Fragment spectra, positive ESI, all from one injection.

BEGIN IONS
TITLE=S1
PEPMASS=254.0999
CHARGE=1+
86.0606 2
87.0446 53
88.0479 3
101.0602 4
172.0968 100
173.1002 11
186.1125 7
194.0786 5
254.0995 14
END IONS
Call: [M+Na]+ of C10H17NO5; best candidate, uncertain: 2-[acetyl(2-acetyloxyethyl)amino]ethyl acetate, CC(=O)OCCN(CCOC(C)=O)C(C)=O. Likely class: Carboxylic acids and derivatives. Retention time: 7.5 min.
Peaks:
m/z 87.0446 C4H7O2+
m/z 101.0602 C5H9O2+
m/z 172.0968 C8H14NO3+ loss of C2H3NaO2
m/z 186.1125 C9H16NO3+ loss of CHNaO2
m/z 194.0786 C8H13NNaO3+ loss of C2H4O2
m/z 254.0995 C10H17NNaO5+ precursor
Candidates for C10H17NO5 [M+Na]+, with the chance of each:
2-[acetyl(2-acetyloxyethyl)amino]ethyl acetate, CC(=O)OCCN(CCOC(C)=O)C(C)=O (65%)
none of these (35%)

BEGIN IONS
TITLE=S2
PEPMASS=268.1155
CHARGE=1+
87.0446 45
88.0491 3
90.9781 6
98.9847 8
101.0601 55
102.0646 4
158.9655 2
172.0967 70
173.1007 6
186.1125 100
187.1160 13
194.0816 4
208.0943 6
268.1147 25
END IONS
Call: Likely formula C11H19NO5 ([M+Na]+, ion C11H19NNaO5+). Likely class: Carboxylic acids and derivatives. This ion alone may not settle the call. Retention time: 7.5 min.
Peaks:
m/z 87.0446 C4H7O2+
m/z 101.0601 C5H9O2+
m/z 172.0967 C8H14NO3+ loss of C3H5NaO2
m/z 186.1125 C9H16NO3+ loss of C2H3NaO2
m/z 194.0816 C10H12NO3+ loss of CH7NaO2
m/z 208.0943 C9H15NNaO3+ loss of C2H4O2
m/z 268.1147 C11H19NNaO5+ precursor

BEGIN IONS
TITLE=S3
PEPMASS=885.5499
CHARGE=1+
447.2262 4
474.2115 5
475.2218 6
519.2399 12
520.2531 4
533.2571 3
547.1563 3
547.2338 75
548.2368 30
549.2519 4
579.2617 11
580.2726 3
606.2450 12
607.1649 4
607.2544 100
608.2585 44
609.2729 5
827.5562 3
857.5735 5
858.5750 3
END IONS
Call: Likely formula C55H72N4O6 ([M+H]+, ion C55H73N4O6+). Likely class: Tetrapyrroles and derivatives. Retention time: 7.6 min.
Peaks:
m/z 519.2399 C32H31N4O3+
m/z 547.2338 C33H31N4O4+
m/z 549.2519 C33H33N4O4+
m/z 579.2617 C34H35N4O5+
m/z 607.2544 C35H35N4O6+
m/z 609.2729 C35H37N4O6+
Candidates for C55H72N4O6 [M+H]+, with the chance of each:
C=CC1=C(C)C2=NC1=CC1=NC(=C(CC)C1=CO)C=c1[nH]c3c(c1C)C(=O)C(C(=O)OC)C=3C1=NC(=C2)C(C)C1CCC(=O)OCC=C(C)CCCC(C)CCCC(C)CCCC(C)C (30%)
C=CC1=C(C)C2=NC1=CC1=NC(=CC3=NC4=C(C5=NC(=C2)C(C)C5CCC(=O)OCC=C(C)CCCC(C)CCCC(C)CCCC(C)C)C(O)(C(=O)OC)C(=O)C4=C3C)C(CC)=C1C (7%)
C=CC1=C2C=C3N=C(C=c4[nH]c5c(c4C)C(=O)C(C(=O)OC)C=5C4=NC(=CC(=N2)C1=CO)C(C)C4CCC(=O)OCC=C(C)CCCC(C)CCCC(C)CCCC(C)C)C(CC)=C3C (4%)
none of these (59%)

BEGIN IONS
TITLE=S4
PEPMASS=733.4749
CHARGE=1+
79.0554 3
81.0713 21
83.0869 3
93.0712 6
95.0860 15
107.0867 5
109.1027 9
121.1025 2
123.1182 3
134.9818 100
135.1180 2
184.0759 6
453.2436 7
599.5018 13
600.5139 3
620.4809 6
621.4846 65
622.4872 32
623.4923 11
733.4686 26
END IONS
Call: Tentatively CCCCCC=CCC=CCCCCCCCC(=O)OCC(COP(=O)(O)OC)OC(=O)CCCCCCCC=CCC=CCCCCC or a related isomer (C40H71O8P, [M+Na]+). A better scan would help confirm this. Retention time: 7.6 min.
Peaks:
m/z 95.0860 C7H11+
m/z 107.0867 C8H11+
m/z 134.9818 CH5NaO4P+
m/z 599.5018 C37H68NaO4+
Candidates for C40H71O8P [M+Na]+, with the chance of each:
CCCCCC=CCC=CCCCCCCCC(=O)OCC(COP(=O)(O)OC)OC(=O)CCCCCCCC=CCC=CCCCCC (51%)
CCC=CCC=CCC=CCCCCCCCCCC(=O)OC(COC(=O)CCCCCCCC=CCCCCCC)COP(=O)(O)OC (3%)
none of these (46%)

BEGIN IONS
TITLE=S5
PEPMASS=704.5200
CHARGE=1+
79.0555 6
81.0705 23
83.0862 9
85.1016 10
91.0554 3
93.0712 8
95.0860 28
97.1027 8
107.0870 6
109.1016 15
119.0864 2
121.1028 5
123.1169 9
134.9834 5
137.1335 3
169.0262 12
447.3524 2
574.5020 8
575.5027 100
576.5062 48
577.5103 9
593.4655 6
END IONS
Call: Likely formula C38H71O8P ([M+NH4]+, ion C38H75NO8P+). Likely class: Glycerophospholipids. Retention time: 7.6 min.
Peaks:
m/z 81.0705 C6H9+
m/z 83.0862 C6H11+
m/z 85.1016 C6H13+
m/z 95.0860 C7H11+
m/z 109.1016 C8H13+
m/z 123.1169 C9H15+
m/z 169.0262 C4H10O5P+
m/z 575.5027 C37H67O4+
Candidates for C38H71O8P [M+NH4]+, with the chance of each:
CCCCCC=CCC=CCCCCCCCC(=O)OC(COC(=O)CCCCCCCCCCCCCCC)COP(=O)(O)OC (30%)
CCCCCC=CCC=CCCCCCCCC(=O)OCC(COP(=O)(O)OC)OC(=O)CCCCCCCCCCCCCCC (in silico) (4%)
none of these (66%)

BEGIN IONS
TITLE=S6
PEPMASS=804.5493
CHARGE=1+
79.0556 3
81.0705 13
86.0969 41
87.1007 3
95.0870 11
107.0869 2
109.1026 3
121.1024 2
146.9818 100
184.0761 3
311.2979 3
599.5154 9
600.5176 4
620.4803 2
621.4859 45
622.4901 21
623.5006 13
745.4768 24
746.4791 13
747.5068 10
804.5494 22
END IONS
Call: A weak lead: PC 36:4, C44H80NO8P, [M+Na]+. Retention time: 7.6 min.
Peaks:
m/z 81.0705 C6H9+
m/z 86.0969 C5H12N+
m/z 146.9818 C2H5NaO4P+
m/z 804.5494 C44H80NNaO8P+ precursor

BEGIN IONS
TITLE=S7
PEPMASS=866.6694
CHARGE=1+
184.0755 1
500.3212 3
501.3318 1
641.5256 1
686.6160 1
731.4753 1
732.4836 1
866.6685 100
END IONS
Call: Likely formula C48H93NO10 ([M+Na]+, ion C48H93NNaO10+). A better scan would help confirm this. Retention time: 7.6 min.
Peaks:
m/z 184.0755 C12H10NO+
m/z 501.3318 C26H47NO8+•
m/z 866.6685 C48H93NNaO10+ precursor

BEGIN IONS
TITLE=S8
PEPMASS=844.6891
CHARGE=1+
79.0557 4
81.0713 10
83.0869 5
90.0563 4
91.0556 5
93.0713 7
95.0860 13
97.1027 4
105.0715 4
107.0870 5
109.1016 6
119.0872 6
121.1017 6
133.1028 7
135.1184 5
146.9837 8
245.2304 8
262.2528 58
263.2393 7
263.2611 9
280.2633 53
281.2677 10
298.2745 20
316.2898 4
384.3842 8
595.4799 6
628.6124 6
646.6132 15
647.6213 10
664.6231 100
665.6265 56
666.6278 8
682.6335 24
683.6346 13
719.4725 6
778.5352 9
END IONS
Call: A weak lead: HexCer 42:1;O4, C48H93NO10, [M+H]+. Retention time: 7.6 min.
Peaks:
m/z 95.0860 C7H11+
m/z 109.1016 C8H13+
m/z 121.1017 C9H13+
m/z 262.2528 C18H32N+
m/z 280.2633 C18H34NO+
m/z 298.2745 C18H36NO2+
m/z 384.3842 C24H50NO2+
m/z 595.4799 C32H67O9+
m/z 646.6132 C42H80NO3+
m/z 664.6231 C42H82NO4+
m/z 665.6265 C46H81O2+
m/z 682.6335 C42H84NO5+
m/z 683.6346 C46H83O3+

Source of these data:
Acquired on: Q-Exactive
Study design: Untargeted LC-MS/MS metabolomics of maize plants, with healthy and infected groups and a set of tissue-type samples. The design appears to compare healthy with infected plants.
Method: Q-Exactive LC-MS/MS
Run type: blank
Project: 3D-Maize I
MassIVE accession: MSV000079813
